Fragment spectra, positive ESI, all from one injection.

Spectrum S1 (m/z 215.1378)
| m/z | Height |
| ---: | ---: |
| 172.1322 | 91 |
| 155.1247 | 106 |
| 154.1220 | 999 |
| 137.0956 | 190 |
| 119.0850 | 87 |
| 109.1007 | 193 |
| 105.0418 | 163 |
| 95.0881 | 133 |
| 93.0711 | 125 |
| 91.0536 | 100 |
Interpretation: Likely formula C10H18N2O3 ([M+H]+, ion C10H19N2O3+). This scan alone may not settle the call. Estimated probability 0.83. Retention 2.9 min.
Structure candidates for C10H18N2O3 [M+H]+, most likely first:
- Dethiobiotin, CC1NC(=O)NC1CCCCCC(=O)O: 32%
- 2-[1-[(carbamoylamino)methyl]cyclohexyl]acetic acid, NC(=O)NCC1(CC(=O)O)CCCCC1: 3%
- not listed: 65%
Annotated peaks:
- 91.0536 C7H7+
- 93.0711 C7H9+
- 109.1007 C8H13+
- 119.0850 C9H11+
- 137.0956 C9H13O+
- 154.1220 C9H16NO+
- 172.1322 C9H18NO2+

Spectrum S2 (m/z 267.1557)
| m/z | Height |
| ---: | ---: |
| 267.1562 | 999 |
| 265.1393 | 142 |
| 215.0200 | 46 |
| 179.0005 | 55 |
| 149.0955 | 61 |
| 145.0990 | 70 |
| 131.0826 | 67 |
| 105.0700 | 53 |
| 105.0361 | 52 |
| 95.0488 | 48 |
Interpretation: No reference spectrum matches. No confident formula. Retention 3.0 min.

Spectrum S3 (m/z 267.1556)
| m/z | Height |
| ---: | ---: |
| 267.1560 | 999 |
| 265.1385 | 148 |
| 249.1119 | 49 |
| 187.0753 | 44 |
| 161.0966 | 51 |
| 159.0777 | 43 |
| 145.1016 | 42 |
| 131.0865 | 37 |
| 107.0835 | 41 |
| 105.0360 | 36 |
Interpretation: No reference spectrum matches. No confident formula. Fragments with one fitting formula: 145.1016 C11H13+. Retention 3.1 min.

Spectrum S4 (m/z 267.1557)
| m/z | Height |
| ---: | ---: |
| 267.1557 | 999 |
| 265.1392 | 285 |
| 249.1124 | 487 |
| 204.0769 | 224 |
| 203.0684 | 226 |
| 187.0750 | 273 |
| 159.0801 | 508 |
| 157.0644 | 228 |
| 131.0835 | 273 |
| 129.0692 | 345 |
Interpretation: Ion formula probably C13H24NaO4+. This scan alone may not settle the call. Retention 3.2 min.

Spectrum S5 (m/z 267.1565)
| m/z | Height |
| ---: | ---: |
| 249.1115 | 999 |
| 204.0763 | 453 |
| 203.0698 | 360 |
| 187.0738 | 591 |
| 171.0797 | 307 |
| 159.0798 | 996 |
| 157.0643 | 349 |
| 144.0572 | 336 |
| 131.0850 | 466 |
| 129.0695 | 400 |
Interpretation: Ion formula probably C15H23O4+. This scan alone may not settle the call. Some main peaks are unassigned, so the spectrum may be mixed. Retention 3.2 min.

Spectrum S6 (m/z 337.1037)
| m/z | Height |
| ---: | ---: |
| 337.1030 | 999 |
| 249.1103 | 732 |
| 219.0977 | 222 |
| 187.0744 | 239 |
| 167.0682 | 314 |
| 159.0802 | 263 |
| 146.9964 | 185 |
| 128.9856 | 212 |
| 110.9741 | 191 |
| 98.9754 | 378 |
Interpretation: Likely calcium adduct ion: CaC11H23NO8+. Estimated probability 0.63. Retention 3.3 min.

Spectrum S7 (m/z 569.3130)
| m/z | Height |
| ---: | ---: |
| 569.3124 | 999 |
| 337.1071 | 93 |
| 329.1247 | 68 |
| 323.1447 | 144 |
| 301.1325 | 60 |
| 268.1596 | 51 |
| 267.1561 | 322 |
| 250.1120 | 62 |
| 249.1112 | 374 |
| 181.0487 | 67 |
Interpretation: [M+Na]+ of C24H50O13; probably dodecaethylene glycol, OCCOCCOCCOCCOCCOCCOCCOCCOCCOCCOCCOCCO or a near isomer. Another ion of the same compound would help confirm this. Estimated probability 0.71. Retention 3.3 min.
Annotated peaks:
- 337.1071 C11H22NaO10+
- 569.3124 C24H50NaO13+ precursor

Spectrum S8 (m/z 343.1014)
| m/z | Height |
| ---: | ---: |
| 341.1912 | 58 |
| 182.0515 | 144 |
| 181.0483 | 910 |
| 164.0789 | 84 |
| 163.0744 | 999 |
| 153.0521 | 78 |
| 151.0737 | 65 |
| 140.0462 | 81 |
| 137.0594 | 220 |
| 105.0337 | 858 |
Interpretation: Tentatively COc1cc(C(=O)OCC2OC(O)C(O)C(O)C2O)cc(OC)c1O or a related isomer (C15H20O10, [M+H-H2O]+). Estimated probability 0.51. Retention 3.4 min.
Structure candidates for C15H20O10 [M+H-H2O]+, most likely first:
- COc1cc(C(=O)OCC2OC(O)C(O)C(O)C2O)cc(OC)c1O: 42%
- Benzoic acid + 1O, 2MeO, O-Hex, COc1cc(C(=O)OC2OC(CO)C(O)C(O)C2O)cc(OC)c1O: 8%
- COc1cc(C(=O)OC2C(O)OC(CO)C(O)C2O)cc(OC)c1O: 3%
- COc1cc(C(=O)OC2C(O)C(O)OC(CO)C2O)cc(OC)c1O (in silico): 3%
- not listed: 44%
Annotated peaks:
- 105.0337 C7H5O+
- 137.0594 C8H9O2+
- 151.0737 C9H11O2+
- 163.0744 C10H11O2+
- 181.0483 C9H9O4+

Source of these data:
Organism or sample type: Homo sapiens
Acquired on: maXis
Preparation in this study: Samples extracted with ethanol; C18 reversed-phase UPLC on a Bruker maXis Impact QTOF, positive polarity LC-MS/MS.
Material: oral cavity swab
Clinical group: healthy late preterm infant
Method: C18 RP-UPLC maXis Impact positive mode
Keywords: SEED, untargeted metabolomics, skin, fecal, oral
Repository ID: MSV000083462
